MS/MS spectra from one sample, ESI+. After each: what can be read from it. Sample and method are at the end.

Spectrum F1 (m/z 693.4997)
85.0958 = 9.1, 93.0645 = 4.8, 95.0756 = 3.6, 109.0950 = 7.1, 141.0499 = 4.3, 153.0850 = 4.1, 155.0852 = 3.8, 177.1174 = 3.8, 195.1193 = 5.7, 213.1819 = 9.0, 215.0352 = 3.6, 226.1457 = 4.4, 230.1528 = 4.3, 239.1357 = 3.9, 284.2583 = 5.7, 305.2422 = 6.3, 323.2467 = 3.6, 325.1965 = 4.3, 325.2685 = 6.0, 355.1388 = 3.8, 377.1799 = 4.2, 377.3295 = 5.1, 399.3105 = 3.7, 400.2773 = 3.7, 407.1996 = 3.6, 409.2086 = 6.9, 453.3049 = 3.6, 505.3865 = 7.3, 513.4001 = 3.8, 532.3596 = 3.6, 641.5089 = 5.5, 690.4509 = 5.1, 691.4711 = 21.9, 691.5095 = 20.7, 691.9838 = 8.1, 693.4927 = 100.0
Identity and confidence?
Fragments with one fitting formula: 155.0852 C12H11+. No formula scored well. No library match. RT = 10.2 min

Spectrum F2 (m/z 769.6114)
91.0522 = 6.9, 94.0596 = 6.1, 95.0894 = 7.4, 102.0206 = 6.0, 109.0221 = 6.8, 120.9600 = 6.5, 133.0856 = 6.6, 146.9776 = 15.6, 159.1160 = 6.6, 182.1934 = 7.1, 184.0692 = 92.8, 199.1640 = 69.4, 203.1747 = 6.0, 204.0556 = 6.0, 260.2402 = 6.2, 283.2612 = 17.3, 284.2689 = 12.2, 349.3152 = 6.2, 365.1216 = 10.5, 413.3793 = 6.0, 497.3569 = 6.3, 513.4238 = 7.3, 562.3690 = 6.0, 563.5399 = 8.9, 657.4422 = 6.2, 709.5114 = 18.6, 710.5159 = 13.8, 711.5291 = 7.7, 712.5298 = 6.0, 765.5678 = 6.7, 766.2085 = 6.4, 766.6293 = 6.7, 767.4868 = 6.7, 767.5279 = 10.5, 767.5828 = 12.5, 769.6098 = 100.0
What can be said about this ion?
Best ion formula, uncertain: C40H85N2O11+. This ion alone may not settle the call. RT = 10.4 min

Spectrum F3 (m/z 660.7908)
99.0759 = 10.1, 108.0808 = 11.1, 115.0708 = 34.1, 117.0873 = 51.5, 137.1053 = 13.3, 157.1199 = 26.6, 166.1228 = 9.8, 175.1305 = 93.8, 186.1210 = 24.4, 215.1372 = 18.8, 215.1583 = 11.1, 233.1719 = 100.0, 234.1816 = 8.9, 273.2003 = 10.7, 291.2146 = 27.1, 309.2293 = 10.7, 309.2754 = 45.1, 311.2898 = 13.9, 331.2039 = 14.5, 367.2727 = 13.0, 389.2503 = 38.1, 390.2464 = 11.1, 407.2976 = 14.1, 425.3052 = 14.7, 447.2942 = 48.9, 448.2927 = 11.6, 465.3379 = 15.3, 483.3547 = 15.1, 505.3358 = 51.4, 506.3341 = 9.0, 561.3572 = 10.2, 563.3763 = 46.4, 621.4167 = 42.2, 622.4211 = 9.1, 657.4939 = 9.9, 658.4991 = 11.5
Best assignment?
Fragments with one fitting formula: 166.1228 C10H16NO+, 108.0808 C7H10N+. No formula scored well. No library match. RT = 12.0 min

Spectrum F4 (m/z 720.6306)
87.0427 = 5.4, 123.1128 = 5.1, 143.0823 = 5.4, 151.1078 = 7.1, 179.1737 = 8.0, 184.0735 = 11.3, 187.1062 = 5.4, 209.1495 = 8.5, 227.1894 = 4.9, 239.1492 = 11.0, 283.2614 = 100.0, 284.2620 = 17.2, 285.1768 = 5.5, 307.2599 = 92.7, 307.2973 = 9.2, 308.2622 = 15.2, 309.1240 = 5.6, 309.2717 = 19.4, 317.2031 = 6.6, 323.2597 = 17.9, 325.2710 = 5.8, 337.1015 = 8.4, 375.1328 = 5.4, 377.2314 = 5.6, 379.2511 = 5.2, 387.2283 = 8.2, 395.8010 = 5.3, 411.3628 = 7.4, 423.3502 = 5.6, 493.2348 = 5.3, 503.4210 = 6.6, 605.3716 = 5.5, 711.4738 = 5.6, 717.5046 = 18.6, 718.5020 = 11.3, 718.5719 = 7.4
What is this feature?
Best ion formula, uncertain: C41H86NO8+. A better scan would help confirm this. Much of the strong signal is not assigned to this ion. RT = 11.2 min

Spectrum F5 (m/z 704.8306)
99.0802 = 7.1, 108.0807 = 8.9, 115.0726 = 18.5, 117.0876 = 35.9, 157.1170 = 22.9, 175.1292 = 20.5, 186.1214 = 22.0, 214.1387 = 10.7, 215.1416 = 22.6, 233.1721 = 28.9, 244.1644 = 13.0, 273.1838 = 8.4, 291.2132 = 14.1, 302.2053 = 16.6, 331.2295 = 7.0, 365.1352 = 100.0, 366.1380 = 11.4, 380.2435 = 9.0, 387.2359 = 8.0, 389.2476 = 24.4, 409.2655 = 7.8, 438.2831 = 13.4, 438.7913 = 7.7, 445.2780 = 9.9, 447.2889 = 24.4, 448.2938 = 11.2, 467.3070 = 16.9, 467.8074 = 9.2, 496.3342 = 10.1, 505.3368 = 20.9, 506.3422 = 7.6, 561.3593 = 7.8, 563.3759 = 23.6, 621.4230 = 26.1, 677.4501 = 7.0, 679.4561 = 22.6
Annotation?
Fragments with one fitting formula: 108.0807 C7H10N+, 99.0802 C6H11O+. No formula scored well. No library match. RT = 12.9 min

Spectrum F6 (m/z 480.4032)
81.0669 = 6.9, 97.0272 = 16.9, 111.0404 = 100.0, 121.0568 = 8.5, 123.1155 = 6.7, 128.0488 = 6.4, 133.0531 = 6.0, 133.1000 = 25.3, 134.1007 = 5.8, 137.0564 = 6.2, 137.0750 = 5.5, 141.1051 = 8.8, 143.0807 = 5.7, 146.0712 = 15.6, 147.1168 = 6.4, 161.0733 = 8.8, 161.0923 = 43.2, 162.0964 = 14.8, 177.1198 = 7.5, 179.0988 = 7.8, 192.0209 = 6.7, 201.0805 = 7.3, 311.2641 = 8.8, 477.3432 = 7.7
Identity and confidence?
The ion is C29H54NO4+. A better scan would help confirm this. Much of the strong signal is not assigned to this ion. RT = 10.5 min

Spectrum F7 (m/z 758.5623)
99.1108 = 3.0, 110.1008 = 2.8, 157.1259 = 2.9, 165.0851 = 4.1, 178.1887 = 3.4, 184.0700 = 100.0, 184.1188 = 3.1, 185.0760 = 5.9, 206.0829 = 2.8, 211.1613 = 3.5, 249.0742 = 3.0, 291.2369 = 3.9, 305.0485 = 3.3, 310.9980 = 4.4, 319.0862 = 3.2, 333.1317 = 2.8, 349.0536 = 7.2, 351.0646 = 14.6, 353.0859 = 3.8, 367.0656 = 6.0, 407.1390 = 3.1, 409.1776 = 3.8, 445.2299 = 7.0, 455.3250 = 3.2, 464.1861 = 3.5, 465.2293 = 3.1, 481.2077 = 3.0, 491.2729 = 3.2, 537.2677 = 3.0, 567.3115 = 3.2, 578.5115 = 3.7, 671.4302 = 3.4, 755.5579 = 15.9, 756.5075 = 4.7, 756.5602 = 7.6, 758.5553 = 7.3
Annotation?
The ion is C42H81NO8P+. A better scan would help confirm this. RT = 9.9 min

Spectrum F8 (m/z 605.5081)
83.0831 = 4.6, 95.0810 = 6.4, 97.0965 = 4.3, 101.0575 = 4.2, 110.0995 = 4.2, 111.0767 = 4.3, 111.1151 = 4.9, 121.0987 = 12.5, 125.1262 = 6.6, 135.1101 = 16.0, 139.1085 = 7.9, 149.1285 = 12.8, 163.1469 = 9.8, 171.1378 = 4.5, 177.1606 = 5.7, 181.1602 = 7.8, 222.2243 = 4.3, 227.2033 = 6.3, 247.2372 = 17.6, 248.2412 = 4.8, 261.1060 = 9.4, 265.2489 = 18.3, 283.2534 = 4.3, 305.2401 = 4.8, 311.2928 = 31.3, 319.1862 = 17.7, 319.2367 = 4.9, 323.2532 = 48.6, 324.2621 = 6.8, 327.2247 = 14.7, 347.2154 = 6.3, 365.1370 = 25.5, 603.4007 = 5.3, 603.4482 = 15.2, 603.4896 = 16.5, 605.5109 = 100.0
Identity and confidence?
Fragments with one fitting formula: 171.1378 C10H19O2+, 163.1469 C12H19+. No formula scored well. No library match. RT = 11.6 min

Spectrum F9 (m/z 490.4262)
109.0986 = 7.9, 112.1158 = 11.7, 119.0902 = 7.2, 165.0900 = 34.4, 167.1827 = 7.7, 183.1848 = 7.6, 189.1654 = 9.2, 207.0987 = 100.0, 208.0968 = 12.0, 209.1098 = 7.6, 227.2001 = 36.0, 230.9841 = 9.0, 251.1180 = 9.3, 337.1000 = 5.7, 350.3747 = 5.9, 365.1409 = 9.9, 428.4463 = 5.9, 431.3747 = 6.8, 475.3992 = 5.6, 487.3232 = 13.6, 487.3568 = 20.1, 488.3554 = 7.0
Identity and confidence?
Best ion formula, uncertain: C31H56NO3+. A better scan would help confirm this. Much of the strong signal is not assigned to this ion. RT = 12.1 min

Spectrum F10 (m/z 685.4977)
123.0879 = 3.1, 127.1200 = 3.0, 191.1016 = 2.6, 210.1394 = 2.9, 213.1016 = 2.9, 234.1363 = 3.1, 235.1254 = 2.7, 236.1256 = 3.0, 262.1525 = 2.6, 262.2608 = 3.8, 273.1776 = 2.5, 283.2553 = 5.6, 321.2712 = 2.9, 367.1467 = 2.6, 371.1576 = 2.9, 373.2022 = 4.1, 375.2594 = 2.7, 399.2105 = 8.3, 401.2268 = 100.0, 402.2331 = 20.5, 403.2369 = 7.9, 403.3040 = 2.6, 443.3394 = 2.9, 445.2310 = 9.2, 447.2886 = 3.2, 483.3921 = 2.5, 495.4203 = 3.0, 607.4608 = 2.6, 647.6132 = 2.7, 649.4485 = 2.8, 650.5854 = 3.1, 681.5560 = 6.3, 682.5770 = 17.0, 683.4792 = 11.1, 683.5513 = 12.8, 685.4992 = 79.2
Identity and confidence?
Candidate ion formulas, none certain: C37H69N2O9+ 0.15. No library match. RT = 11.4 min

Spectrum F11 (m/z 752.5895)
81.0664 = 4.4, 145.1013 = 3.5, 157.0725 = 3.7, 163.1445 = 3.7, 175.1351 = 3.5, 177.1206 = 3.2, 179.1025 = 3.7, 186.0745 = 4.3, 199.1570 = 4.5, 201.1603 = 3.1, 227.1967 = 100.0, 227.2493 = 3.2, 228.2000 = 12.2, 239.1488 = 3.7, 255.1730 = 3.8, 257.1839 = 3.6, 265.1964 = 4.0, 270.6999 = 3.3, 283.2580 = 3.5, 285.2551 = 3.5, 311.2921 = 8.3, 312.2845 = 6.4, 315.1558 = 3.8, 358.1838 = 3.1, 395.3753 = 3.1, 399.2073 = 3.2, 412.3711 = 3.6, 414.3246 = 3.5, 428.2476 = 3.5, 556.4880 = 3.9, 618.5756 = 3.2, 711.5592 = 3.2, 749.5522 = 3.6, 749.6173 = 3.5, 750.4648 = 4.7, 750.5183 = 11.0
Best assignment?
Best ion formula, uncertain: C40H82NO11+. A better scan would help confirm this. Much of the strong signal is not assigned to this ion. RT = 10.5 min

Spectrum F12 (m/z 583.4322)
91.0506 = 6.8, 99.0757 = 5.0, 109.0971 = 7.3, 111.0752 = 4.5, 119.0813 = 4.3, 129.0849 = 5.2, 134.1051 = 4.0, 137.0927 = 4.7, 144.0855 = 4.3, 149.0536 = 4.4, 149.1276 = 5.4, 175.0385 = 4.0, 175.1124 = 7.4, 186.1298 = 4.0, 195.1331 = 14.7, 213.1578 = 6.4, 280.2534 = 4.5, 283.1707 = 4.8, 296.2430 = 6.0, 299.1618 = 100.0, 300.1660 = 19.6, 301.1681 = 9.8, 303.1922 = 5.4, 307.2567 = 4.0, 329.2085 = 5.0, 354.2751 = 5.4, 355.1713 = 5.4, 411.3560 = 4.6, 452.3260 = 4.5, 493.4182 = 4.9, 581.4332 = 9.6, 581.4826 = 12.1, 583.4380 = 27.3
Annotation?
Best ion formula, uncertain: C37H59O5+. A better scan would help confirm this. RT = 10.8 min.
Annotated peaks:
175.0385 C10H7O3+
299.1618 C19H23O3+
329.2085 C21H29O3+

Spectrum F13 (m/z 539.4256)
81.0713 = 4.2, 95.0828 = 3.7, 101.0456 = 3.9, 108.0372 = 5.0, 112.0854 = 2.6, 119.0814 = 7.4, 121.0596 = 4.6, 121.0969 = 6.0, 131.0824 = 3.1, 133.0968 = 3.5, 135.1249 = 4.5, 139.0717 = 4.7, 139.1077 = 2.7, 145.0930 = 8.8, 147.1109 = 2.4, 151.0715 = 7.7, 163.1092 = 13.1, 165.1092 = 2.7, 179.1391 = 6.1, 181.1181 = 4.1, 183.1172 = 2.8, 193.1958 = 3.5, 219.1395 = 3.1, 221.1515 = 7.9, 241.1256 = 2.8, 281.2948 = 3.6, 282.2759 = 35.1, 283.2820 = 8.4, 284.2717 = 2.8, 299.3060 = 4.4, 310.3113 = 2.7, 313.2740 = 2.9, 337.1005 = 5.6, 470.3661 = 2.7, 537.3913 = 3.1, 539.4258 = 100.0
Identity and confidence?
Fragments with one fitting formula: 133.0968 C5H13N2O2+, 121.0969 C4H13N2O2+, 119.0814 C4H11N2O2+. No formula scored well. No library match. RT = 10.5 min

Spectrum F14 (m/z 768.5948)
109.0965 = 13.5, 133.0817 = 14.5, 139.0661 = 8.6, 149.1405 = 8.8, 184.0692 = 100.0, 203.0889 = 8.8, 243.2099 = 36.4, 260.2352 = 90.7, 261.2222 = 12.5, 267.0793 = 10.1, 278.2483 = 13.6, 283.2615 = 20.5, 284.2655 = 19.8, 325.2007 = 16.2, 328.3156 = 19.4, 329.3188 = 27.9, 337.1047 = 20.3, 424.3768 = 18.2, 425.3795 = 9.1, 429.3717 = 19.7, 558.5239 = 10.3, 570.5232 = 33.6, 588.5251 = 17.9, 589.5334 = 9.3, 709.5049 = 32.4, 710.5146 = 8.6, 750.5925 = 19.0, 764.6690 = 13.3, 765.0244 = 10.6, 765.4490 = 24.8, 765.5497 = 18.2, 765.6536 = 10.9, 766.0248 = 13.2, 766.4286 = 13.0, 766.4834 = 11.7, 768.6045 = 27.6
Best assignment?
Best ion formula, uncertain: C44H82NO9+. A better scan would help confirm this. RT = 10.1 min

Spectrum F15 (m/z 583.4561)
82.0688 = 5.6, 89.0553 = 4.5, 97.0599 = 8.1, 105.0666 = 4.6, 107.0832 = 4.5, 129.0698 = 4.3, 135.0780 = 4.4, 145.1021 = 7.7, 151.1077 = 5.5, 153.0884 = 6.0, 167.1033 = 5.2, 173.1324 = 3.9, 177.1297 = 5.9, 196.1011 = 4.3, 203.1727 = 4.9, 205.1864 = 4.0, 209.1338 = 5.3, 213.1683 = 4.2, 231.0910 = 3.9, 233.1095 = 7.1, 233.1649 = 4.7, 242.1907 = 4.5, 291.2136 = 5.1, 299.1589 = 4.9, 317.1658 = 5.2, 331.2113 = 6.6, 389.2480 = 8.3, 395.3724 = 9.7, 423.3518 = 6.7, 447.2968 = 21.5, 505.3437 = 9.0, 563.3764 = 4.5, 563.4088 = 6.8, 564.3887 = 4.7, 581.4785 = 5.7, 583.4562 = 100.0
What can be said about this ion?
Fragments with one fitting formula: 173.1324 C13H17+, 129.0698 C10H9+. No formula scored well. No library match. RT = 10.4 min

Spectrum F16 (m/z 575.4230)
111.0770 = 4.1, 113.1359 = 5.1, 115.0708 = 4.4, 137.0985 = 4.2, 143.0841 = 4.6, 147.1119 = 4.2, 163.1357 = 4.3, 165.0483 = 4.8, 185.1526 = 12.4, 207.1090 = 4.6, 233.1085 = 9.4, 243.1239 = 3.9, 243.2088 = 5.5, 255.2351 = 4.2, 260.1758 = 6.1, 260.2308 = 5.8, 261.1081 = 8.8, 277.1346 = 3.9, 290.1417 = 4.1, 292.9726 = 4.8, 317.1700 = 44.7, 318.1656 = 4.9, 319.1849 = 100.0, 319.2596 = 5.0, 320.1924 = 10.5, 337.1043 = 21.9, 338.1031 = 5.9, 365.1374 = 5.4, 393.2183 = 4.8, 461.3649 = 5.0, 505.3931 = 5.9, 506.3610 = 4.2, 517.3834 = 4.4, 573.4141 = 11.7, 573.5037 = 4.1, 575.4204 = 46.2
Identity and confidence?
Best ion formula, uncertain: C33H60NaO6+. A better scan would help confirm this. RT = 10.3 min

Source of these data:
Species: Homo sapiens
Mass spectrometer: maXis
Study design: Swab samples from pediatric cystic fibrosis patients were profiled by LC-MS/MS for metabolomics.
Sample metadata: clinical group: pediatric cystic fibrosis; method: maXis LC-MS/MS
Project: Pediatric CF samples
